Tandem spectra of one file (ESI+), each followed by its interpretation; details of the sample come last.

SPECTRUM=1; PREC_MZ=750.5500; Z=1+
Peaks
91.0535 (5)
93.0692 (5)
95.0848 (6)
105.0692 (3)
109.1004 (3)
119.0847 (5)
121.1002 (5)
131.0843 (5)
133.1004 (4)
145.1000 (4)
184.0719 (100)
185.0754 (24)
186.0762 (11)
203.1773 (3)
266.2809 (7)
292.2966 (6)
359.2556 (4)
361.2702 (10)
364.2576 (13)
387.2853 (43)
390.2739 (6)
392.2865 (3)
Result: By mass alone: 131.0843 C10H11+, 119.0847 C9H11+, 95.0848 C7H11+, 93.0692 C7H9+. Retention 61.6 min.

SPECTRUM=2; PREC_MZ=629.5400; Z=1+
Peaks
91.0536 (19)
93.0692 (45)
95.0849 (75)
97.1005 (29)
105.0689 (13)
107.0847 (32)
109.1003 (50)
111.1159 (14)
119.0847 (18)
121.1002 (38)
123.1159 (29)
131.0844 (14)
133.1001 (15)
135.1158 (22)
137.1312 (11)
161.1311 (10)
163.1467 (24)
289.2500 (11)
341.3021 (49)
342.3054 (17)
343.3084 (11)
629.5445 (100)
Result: Ranked ion formulas (unconfirmed): C36H73N2O6+ 0.58. If C36H73N2O6+: main product ions: 341.3021 C21H41O3+, 289.2500 C20H33O+, 163.1467 C12H19+, 161.1311 C12H17+, 137.1312 C10H17+, 135.1158 C10H15+, 133.1001 C10H13+, 131.0844 C10H11+, 123.1159 C9H15+, 121.1002 C9H13+, 119.0847 C9H11+, 111.1159 C8H15+, 109.1003 C8H13+, 107.0847 C8H11+, 105.0689 C8H9+, 97.1005 C7H13+, 95.0849 C7H11+, 93.0692 C7H9+, 91.0536 C7H7+. Retention 61.6 min.

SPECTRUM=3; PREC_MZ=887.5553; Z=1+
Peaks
283.0042 (45)
341.2783 (3)
343.3212 (2)
605.6392 (20)
627.5869 (100) "C39H79O5+"
628.7991 (2)
645.6570 (5)
869.7175 (5)
870.7365 (2)
Result: Likely formula C45H85O13P ([M+Na]+, ion C45H85NaO13P+). A better scan would help confirm this. Confidence 0.91. Retention 61.7 min.

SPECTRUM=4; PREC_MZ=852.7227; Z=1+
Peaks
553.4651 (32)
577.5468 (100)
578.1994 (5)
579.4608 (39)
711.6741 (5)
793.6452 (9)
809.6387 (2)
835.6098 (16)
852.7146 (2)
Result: Tentative composition C51H98NO8+. A better scan would help confirm this. Retention 61.7 min.

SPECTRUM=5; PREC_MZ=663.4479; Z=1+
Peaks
551.3344 (16)
607.3862 (100) "C38H56O4P+"
608.0376 (5)
Result: Likely formula C42H63O4P ([M+H]+, ion C42H64O4P+). A better scan would help confirm this. Confidence 0.77. Retention 61.9 min.
Candidates for C42H63O4P [M+H]+, with the chance of each: 0.40 Tris(2,4-di-tert-butylphenyl)phosphate, CC(C)(C)c1ccc(OP(=O)(Oc2ccc(C(C)(C)C)cc2C(C)(C)C)Oc2ccc(C(C)(C)C)cc2C(C)(C)C)c(C(C)(C)C)c1; 0.03 tris(2,5-ditert-butylphenyl) phosphate, CC(C)(C)c1ccc(C(C)(C)C)c(OP(=O)(Oc2cc(C(C)(C)C)ccc2C(C)(C)C)Oc2cc(C(C)(C)C)ccc2C(C)(C)C)c1; 0.57 other

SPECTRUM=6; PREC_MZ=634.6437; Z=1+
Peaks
95.0850 (2) "C7H11+"
97.1006 (1) "C7H13+"
109.1005 (1) "C8H13+"
111.1161 (1)
123.1161 (1) "C9H15+"
266.2825 (7) "C18H36N+"
267.2859 (1)
268.2982 (3) "C18H38N+"
284.2929 (10) "C18H38NO+"
285.2960 (1)
312.3243 (1)
340.3549 (1) "C22H46NO+"
368.3862 (16) "C24H50NO+"
369.3892 (3)
384.3805 (1)
616.6352 (5) "C42H82NO+"
617.6385 (1)
634.6456 (100) "C42H84NO2+ (precursor)"
Result: Tentatively the lipid Cer 42:0;O2 (C42H85NO3, [M+H-H2O]+). Confidence 0.58. Retention 61.9 min.

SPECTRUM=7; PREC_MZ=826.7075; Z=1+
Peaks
184.0133 (3)
525.4337 (6)
551.5236 (100)
552.1897 (5)
553.4514 (61)
554.0900 (3)
581.5134 (2)
627.5512 (34) "C38H75O6+"
685.6829 (3)
767.6154 (10)
768.6604 (2)
808.7747 (4)
809.6842 (20)
Result: The ion is C49H96NO8+. Likely class: Glycerolipids. A better scan would help confirm this. Confidence 0.93. Retention 62.1 min.

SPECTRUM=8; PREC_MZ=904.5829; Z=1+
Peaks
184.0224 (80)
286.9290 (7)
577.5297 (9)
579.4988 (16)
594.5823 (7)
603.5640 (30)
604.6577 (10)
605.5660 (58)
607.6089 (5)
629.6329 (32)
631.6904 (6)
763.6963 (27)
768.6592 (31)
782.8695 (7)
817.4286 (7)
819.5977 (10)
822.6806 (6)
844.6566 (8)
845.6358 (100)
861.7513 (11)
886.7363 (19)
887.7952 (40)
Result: Tentative composition C47H87NO13P+. A better scan would help confirm this. Retention 62.2 min.

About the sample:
Source: Homo sapiens
Mass spectrometer: LTQ Orbitrap Velos
Preparation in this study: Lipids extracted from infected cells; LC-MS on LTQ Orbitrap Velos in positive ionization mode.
Sample metadata: dose: MOI 5; time: 24 h post-infection; method: lipidomics, positive ionization, LTQ Orbitrap Velos; treatment: icSARS-CoV infection; strain: 2B4; material: cells
Dataset: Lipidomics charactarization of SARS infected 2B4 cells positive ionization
